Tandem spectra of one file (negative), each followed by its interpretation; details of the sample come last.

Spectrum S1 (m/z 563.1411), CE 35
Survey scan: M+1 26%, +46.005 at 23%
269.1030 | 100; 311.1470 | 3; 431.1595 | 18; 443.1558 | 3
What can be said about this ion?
Ion C26H27O14-, likely [M-H]- of C26H28O14; structure open. A better scan would help confirm this. RT 2860 s.
Assigned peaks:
269.1030: C13H17O6-

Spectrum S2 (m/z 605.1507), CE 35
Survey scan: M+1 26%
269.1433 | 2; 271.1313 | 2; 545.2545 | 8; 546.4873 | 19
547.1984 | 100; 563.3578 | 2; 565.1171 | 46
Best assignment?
Tentative composition C28H29O15-. Some main peaks are unassigned, so the spectrum may be mixed. RT 2860 s.

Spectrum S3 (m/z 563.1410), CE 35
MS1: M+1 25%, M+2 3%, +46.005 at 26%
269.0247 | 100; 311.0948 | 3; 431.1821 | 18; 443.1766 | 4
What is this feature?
Ion C26H27O14-, likely [M-H]- of C26H28O14; structure open. A better scan would help confirm this. RT 2862 s.

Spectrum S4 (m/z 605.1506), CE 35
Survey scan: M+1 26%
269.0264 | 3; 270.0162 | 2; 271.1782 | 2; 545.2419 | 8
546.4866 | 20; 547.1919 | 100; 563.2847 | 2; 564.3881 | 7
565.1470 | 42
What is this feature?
Tentative composition C28H29O15-. A better scan would help confirm this. Some main peaks are unassigned, so the spectrum may be mixed. RT 2863 s.

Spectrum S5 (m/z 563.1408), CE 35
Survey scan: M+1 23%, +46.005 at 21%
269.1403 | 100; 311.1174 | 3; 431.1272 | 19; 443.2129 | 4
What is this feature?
Ion C26H27O14-, likely [M-H]- of C26H28O14; structure open. A better scan would help confirm this. RT 2864 s.
Assigned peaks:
269.1403: C14H21O5-

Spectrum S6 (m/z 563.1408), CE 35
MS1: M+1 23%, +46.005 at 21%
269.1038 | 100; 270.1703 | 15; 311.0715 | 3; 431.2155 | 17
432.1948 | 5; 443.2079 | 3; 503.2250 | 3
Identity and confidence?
Ion C26H27O14-, likely [M-H]- of C26H28O14; structure open. A better scan would help confirm this. RT 2866 s.
Assigned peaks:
269.1038: C13H17O6-

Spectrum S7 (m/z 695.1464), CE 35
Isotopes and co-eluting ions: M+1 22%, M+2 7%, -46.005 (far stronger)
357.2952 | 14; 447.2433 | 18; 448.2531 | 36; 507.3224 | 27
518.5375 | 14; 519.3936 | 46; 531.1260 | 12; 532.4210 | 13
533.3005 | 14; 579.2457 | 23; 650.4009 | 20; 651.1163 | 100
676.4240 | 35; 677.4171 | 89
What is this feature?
Tentative composition C30H31O19-. A better scan would help confirm this. Some main peaks are unassigned, so the spectrum may be mixed. RT 2866 s.

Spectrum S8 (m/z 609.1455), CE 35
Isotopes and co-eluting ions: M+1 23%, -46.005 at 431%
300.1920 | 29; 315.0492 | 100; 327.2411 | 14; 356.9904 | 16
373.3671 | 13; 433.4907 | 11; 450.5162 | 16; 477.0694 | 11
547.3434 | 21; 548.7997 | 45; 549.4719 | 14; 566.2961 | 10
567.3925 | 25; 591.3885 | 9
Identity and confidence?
Composition C27H29O16-; not identified further. Some main peaks are unassigned, so the spectrum may be mixed. RT 2867 s.

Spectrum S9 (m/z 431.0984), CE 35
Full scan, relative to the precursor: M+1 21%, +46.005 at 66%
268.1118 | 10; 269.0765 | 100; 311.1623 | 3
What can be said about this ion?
Composition C21H19O10-; not identified further. A better scan would help confirm this. Some main peaks are unassigned, so the spectrum may be mixed. RT 2869 s.

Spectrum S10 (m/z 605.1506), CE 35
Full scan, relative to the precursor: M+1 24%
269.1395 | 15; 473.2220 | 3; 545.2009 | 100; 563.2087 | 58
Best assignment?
Composition C28H29O15-; not identified further. A better scan would help confirm this. Some main peaks are unassigned, so the spectrum may be mixed. RT 2871 s.

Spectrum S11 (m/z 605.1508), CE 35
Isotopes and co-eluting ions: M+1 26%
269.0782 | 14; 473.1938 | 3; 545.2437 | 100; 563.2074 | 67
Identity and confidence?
Composition C28H29O15-; not identified further. A better scan would help confirm this. Some main peaks are unassigned, so the spectrum may be mixed. RT 2873 s.

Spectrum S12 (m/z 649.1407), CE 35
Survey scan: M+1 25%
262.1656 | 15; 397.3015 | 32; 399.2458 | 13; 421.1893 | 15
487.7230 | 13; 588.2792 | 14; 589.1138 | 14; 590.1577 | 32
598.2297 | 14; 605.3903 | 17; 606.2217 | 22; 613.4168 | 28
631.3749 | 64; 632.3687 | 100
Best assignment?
Tentative composition C29H29O17-. This ion alone may not settle the call. Some main peaks are unassigned, so the spectrum may be mixed. RT 2873 s.

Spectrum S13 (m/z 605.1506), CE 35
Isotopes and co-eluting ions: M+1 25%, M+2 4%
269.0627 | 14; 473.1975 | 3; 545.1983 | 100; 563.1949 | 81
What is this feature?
Composition C28H29O15-; not identified further. A better scan would help confirm this. Some main peaks are unassigned, so the spectrum may be mixed. RT 2874 s.

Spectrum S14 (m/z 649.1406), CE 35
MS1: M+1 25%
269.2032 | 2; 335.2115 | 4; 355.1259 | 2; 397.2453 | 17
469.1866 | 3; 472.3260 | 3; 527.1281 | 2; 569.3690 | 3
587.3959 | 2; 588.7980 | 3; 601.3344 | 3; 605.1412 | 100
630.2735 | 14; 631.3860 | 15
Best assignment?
Tentative composition C29H29O17-. This ion alone may not settle the call. RT 2875 s.

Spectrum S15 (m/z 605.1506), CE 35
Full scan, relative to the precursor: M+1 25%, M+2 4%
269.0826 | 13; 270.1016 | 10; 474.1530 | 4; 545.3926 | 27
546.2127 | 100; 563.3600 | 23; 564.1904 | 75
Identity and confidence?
Tentative composition C28H29O15-. Some main peaks are unassigned, so the spectrum may be mixed. RT 2875 s.

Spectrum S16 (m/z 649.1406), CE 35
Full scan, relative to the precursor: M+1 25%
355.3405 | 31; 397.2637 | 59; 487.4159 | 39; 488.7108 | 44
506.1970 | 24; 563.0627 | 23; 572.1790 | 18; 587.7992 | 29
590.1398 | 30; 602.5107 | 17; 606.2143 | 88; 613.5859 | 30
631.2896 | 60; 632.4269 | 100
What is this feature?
Tentative composition C29H29O17-. This ion alone may not settle the call. Some main peaks are unassigned, so the spectrum may be mixed. RT 2875 s.

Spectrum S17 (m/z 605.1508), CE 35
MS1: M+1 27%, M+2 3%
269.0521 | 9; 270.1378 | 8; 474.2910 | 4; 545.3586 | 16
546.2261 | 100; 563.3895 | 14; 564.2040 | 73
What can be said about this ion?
Composition C28H29O15-; not identified further. A better scan would help confirm this. Some main peaks are unassigned, so the spectrum may be mixed. RT 2876 s.

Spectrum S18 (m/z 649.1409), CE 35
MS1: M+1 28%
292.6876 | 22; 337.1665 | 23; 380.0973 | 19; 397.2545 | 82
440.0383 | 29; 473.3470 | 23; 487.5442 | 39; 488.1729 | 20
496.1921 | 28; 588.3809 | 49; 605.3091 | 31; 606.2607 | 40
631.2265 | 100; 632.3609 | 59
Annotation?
Tentative composition C29H29O17-. This ion alone may not settle the call. Some main peaks are unassigned, so the spectrum may be mixed. RT 2877 s.

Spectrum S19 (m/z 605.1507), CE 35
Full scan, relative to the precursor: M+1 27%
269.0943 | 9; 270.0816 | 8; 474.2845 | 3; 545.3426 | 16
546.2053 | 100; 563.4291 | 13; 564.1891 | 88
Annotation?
Tentative composition C28H29O15-. A better scan would help confirm this. Some main peaks are unassigned, so the spectrum may be mixed. RT 2878 s.

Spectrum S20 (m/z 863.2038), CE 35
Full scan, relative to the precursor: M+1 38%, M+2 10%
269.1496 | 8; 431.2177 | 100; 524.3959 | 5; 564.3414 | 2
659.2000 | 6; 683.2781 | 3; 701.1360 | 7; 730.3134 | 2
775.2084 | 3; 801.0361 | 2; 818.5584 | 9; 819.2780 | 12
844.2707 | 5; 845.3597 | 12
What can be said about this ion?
Tentative composition C42H39O20-. A better scan would help confirm this. Some main peaks are unassigned, so the spectrum may be mixed. RT 2879 s.

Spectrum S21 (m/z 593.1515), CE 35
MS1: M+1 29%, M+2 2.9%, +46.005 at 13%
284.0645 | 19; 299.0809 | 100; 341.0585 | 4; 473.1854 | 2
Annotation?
Composition C27H29O15-; not identified further. A better scan would help confirm this. Some main peaks are unassigned, so the spectrum may be mixed. RT 2880 s.

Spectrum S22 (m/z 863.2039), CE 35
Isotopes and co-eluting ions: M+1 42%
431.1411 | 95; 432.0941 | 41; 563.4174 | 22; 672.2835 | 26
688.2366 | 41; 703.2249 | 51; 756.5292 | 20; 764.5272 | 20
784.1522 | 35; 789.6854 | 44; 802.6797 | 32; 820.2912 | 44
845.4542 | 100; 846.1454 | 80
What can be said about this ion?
Tentative composition C42H39O20-. Some main peaks are unassigned, so the spectrum may be mixed. RT 2882 s.

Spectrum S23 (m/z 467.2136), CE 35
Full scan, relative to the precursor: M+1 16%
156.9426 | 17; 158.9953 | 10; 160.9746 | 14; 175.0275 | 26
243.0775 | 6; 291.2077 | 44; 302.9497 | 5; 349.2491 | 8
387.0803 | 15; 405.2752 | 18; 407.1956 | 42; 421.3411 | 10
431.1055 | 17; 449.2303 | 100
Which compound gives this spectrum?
Composition C20H35O12-; not identified further. A better scan would help confirm this. Some main peaks are unassigned, so the spectrum may be mixed. RT 2883 s.

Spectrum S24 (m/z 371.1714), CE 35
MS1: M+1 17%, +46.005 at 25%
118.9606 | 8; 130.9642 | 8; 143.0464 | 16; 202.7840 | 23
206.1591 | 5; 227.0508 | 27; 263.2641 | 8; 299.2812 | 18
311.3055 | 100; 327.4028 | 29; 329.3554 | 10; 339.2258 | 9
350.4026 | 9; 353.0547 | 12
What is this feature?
Composition C18H27O8-; not identified further. A better scan would help confirm this. Some main peaks are unassigned, so the spectrum may be mixed. RT 2884 s.

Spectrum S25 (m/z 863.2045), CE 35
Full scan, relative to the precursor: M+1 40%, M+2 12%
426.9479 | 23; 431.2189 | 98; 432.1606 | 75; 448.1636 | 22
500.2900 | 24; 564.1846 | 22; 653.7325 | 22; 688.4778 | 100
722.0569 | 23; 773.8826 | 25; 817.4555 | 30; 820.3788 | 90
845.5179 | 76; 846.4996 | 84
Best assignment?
Tentative composition C42H39O20-. A better scan would help confirm this. Some main peaks are unassigned, so the spectrum may be mixed. RT 2884 s.

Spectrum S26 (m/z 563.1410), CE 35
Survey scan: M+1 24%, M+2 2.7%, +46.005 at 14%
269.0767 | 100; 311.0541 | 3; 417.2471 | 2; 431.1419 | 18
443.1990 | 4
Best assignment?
Tentative composition C26H27O14-. A better scan would help confirm this. Some main peaks are unassigned, so the spectrum may be mixed. RT 2885 s.

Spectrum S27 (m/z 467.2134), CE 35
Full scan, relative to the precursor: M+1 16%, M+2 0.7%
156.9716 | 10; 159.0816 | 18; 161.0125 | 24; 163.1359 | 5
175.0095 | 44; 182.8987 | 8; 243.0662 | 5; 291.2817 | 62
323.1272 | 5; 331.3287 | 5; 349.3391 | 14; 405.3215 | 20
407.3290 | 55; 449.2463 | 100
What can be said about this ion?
Tentative composition C20H35O12-. Some main peaks are unassigned, so the spectrum may be mixed. RT 2885 s.

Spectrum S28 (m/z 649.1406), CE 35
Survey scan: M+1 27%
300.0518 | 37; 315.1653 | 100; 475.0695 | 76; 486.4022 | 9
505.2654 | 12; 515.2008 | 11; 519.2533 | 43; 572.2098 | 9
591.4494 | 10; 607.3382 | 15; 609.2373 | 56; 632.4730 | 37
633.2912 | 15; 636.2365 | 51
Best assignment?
Tentative composition C29H29O17-. This ion alone may not settle the call. Some main peaks are unassigned, so the spectrum may be mixed. RT 2887 s.

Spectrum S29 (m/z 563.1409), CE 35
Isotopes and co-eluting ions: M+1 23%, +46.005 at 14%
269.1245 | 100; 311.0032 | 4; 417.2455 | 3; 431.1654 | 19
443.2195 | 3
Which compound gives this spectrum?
Tentative composition C26H27O14-. A better scan would help confirm this. RT 2888 s.

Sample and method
Listed for the study as a whole: Petroselinum crispum, blank sample
Acquired on: LTQ-FT (Thermo Fisher Scientific)
Sample: cultivar: Paramount; treatment: greenhouse grown, 34S labeled; organism: Petroselinum crispum
Project: LC-MS analysis of parsley
